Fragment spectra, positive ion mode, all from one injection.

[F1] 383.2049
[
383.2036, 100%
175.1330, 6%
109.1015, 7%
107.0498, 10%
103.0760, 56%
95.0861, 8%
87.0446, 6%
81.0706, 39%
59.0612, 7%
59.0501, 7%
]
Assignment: Best ion formula, uncertain: C16H27N6O5+. This spectrum alone may not be enough to confirm it. Estimated probability 0.57. tR 0.4 min.
Peak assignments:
59.0501 C3H7O+
59.0612 C2H7N2+
81.0706 C6H9+
87.0446 C4H7O2+
95.0861 C7H11+
103.0760 C5H11O2+
107.0498 C7H7O+
109.1015 C8H13+
175.1330 C9H19O3+
383.2036 precursor
Structure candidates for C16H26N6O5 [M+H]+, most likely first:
PyroGlu-Pro-Arg, NC(N)=NCCCC(NC(=O)C1CCCN1C(=O)C1CCC(=O)N1)C(=O)O: 0.26
not listed: 0.74

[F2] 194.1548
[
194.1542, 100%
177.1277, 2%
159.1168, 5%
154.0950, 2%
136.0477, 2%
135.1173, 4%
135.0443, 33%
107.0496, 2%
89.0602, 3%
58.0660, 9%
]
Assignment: Ion C12H20NO+, likely [M+H]+ of C12H19NO; structure open. tR 0.2 min.

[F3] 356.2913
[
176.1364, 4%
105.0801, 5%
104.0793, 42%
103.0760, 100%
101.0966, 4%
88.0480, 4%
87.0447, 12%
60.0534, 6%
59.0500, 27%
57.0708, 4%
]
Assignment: By mass alone: 87.0447 C4H7O2+, 59.0500 C3H7O+. Formula: undetermined. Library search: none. tR 0.1 min.

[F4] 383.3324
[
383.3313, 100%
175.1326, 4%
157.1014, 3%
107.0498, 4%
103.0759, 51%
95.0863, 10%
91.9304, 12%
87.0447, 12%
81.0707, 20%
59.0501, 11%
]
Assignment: By mass alone: 95.0863 C7H11+, 87.0447 C4H7O2+, 81.0707 C6H9+, 59.0501 C3H7O+. Formula: undetermined. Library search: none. tR 0.1 min.

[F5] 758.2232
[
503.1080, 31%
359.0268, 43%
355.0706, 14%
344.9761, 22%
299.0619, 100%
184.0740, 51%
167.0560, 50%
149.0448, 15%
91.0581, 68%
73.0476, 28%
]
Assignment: Reads as siloxane background ion. Estimated probability 0.95. tR 0.9 min.

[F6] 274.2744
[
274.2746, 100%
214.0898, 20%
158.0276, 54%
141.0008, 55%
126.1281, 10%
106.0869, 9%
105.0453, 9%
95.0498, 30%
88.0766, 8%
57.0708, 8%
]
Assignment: The ion is C16H36NO2+. tR 0.1 min.

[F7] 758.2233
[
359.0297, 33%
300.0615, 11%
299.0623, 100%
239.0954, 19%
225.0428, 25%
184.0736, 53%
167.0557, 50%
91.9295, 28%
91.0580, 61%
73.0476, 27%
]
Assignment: Reads as siloxane background ion. Estimated probability 0.95. tR 0.1 min.

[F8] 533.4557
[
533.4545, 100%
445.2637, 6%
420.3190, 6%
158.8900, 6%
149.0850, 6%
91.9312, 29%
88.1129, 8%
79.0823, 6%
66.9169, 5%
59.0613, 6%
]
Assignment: The ion is C32H62NaO4+. This ion alone may not settle the call. tR 0.2 min.

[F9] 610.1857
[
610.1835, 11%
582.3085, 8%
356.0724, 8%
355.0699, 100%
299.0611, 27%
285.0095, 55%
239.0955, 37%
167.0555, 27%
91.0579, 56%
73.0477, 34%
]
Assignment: Reads as siloxane background ion. Estimated probability 0.95. tR 0.4 min.

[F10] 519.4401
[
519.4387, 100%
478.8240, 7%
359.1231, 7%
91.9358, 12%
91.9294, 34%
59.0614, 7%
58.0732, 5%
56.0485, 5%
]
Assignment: The ion is C31H60NaO4+. This ion alone may not settle the call. tR 0.1 min.

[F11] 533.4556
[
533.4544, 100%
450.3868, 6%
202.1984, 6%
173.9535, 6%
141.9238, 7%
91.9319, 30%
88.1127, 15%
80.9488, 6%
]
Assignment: The ion is C32H62NaO4+. This ion alone may not settle the call. tR 0.8 min.

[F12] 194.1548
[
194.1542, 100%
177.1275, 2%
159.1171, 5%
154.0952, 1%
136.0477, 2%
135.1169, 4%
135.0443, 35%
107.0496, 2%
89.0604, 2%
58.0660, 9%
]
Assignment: Ion C12H20NO+, likely [M+H]+ of C12H19NO; structure open. tR 0.6 min.

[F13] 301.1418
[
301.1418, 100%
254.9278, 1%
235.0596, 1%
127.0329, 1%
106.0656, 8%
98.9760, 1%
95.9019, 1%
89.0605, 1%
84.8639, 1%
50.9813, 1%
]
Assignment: By mass alone: 106.0656 C7H8N+, 89.0605 C4H9O2+. Formula: undetermined. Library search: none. tR 0.3 min.

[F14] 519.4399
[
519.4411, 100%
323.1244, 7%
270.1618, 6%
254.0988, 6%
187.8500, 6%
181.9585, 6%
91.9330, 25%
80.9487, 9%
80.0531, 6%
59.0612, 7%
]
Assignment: The ion is C31H60NaO4+. This ion alone may not settle the call. tR 0.8 min.

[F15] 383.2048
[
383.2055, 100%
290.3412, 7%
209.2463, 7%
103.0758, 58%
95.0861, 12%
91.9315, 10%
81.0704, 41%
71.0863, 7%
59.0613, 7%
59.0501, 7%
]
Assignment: Tentatively Tributyl citrate, CCCCOC(=O)CC(O)(CC(=O)OCCCC)C(=O)OCCCC (C18H32O7, [M+Na]+). This spectrum alone may not be enough to confirm it. Estimated probability 0.50. tR 0.9 min.
Peak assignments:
59.0501 C3H7O+
71.0863 C5H11+
81.0704 C6H9+
95.0861 C7H11+
103.0758 C5H11O2+
383.2055 precursor
Structure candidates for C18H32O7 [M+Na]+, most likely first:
Tributyl citrate, CCCCOC(=O)CC(O)(CC(=O)OCCCC)C(=O)OCCCC: 0.50
not listed: 0.50

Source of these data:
Organism or sample type: Homo sapiens
Mass spectrometer: Q-Exactive
Study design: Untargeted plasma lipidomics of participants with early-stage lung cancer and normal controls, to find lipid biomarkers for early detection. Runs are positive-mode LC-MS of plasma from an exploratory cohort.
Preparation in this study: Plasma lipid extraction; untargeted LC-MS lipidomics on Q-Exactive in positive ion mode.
Clinical group: early-stage lung cancer
Method: positive mode LC-MS, Q-Exactive
Material: plasma
Data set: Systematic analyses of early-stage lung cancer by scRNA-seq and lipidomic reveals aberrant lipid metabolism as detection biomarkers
